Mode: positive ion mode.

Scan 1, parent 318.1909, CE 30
m/z 99.0439, intensità 100 C5H7O2+;
m/z 113.0592, intensità 50 C6H9O2+;
m/z 183.8741, intensità 41;
m/z 187.0215, intensità 39
ID: Best ion formula, uncertain: C15H28NO6+. Elutes at 8.5 min.

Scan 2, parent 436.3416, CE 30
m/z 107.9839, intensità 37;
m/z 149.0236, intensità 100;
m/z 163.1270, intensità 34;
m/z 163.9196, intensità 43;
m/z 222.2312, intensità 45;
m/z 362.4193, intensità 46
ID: Best ion formula, uncertain: C26H46NO4+. A better scan would help confirm this. Some main peaks are unassigned, so the spectrum may be mixed. The spectrum may be mixed. Elutes at 8.5 min.

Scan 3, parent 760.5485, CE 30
m/z 89.0597, intensità 69;
m/z 91.0147, intensità 58;
m/z 120.9973, intensità 50;
m/z 184.0733, intensità 100 C5H15NO4P+
ID: Best ion formula, uncertain: C41H79NO9P+. Class: Glycerophospholipids. Elutes at 8.5 min.

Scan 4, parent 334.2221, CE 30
m/z 64.0213, intensità 49;
m/z 69.0701, intensità 73 C5H9+;
m/z 97.0646, intensità 94 C6H9O+;
m/z 113.0594, intensità 100 C6H9O2+;
m/z 115.0747, intensità 62 C6H11O2+
ID: Best ion formula, uncertain: C16H32NO6+. The spectrum may be mixed. Elutes at 8.5 min.

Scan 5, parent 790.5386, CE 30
m/z 86.0964, intensità 16 C5H12N+;
m/z 146.9814, intensità 16;
m/z 170.0582, intensità 21 C4H13NO4P+;
m/z 184.0735, intensità 100 C5H15NO4P+;
m/z 218.1247, intensità 14;
m/z 621.4837, intensità 36 C34H70O7P+ (loss of C11H7NO)
ID: Likely formula C45H76NO8P ([M+H]+, ion C45H77NO8P+). Class: Glycerophospholipids. Elutes at 8.5 min.
Possible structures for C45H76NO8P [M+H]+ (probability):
- 20% CCC=CCC=CCC=CCC=CCC=CCCCC(=O)OCC(COP(=O)(O)OCCN(C)C)OC(=O)CCCCCCCC=CCC=CCCCCC
- 18% CCC=CCC=CCC=CCC=CCC=CCCCC(=O)OC(COC(=O)CCCCCCCC=CCC=CCCCCC)COP(=O)(O)OCCN(C)C
- 62% something else

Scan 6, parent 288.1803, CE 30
m/z 106.0862, intensità 100 C4H12NO2+ (loss of C10H14O3);
m/z 174.1081, intensità 26;
m/z 211.7839, intensità 30;
m/z 273.3406, intensità 25
ID: Likely formula C14H25NO5 ([M+H]+, ion C14H26NO5+). A better scan would help confirm this. The spectrum may be mixed. Elutes at 8.5 min.
Possible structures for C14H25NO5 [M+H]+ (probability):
- 28% O=C(O)CC1(CC(=O)N(CCO)CCO)CCCCC1
- 72% something else

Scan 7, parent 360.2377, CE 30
m/z 88.1119, intensità 100 C5H14N+;
m/z 184.1166, intensità 75;
m/z 197.8744, intensità 81;
m/z 200.2374, intensità 70 C13H30N+ (loss of C5H4O6)
ID: Best ion formula, uncertain: C18H34NO6+. A better scan would help confirm this. The spectrum may be mixed. Elutes at 8.5 min.

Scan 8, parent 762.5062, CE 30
m/z 81.0701, intensità 7 C6H9+;
m/z 86.0964, intensità 25 C5H12N+;
m/z 93.0699, intensità 6 C7H9+;
m/z 95.0852, intensità 10 C7H11+;
m/z 107.0860, intensità 4 C8H11+;
m/z 109.1014, intensità 7 C8H13+;
m/z 112.9874, intensità 3;
m/z 121.1013, intensità 4;
m/z 146.9817, intensità 93;
m/z 184.0734, intensità 9 C5H15NO4P+;
m/z 337.2744, intensità 9;
m/z 338.2780, intensità 6;
m/z 339.2809, intensità 6;
m/z 559.4744, intensità 29 C39H61NO+•;
m/z 581.4537, intensità 100;
m/z 582.4572, intensità 11;
m/z 622.4914, intensità 9;
m/z 623.4954, intensità 22;
m/z 705.4432, intensità 42;
m/z 706.4423, intensità 9 C39H65NO8P+ (loss of C4H8)
ID: Composition C43H73NO8P+; not identified further. Class: Glycerophospholipids. A better scan would help confirm this. Elutes at 8.5 min.

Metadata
Sample origin: Caenorhabditis elegans
Mass spectrometer: Thermo Orbitrap ID-X Tribrid
Genotype: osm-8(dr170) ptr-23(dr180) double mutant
Time: day 1 adult
Material: whole worms (day 1 adults)
Method: positive mode lipidomics, C18
Medium: NGM plates with OP50, 51 mM NaCl
This injection: sample source: C.Elegans tissue
Project: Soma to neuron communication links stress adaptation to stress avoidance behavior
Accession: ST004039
